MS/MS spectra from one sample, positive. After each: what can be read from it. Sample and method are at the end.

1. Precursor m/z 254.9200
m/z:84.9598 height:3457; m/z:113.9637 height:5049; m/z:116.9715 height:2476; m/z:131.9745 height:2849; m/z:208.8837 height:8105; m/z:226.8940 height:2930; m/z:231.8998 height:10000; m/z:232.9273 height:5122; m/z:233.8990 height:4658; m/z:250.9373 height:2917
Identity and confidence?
Reads as inorganic or metal-containing ion. Confidence 0.80. Retention 466 s.

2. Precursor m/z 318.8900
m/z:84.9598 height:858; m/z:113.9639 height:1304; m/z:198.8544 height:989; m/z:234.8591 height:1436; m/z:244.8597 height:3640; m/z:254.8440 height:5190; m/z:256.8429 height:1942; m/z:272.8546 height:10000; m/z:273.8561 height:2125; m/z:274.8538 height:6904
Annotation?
Reads as inorganic or metal-containing ion. Confidence 0.80. Retention 466 s.

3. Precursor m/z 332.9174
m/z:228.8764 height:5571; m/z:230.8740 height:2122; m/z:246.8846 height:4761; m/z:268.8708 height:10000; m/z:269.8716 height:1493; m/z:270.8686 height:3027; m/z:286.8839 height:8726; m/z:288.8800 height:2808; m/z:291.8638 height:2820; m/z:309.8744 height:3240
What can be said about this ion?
Reads as inorganic or metal-containing ion. Confidence 0.80. Retention 466 s.

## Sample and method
MS platform: Q Exactive
Study design: Data set from a Q Exactive LC-MS/MS study of a cyclic peptide natural product, 94NPD2, which is similar to veraguamides. The runs include the sample, related fraction, blanks and a standard mix; no comparison between biological conditions is designed.
Method: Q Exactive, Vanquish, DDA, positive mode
Run type: blank
Dataset: cyclic peptide 94NPD2 - positive mode
MassIVE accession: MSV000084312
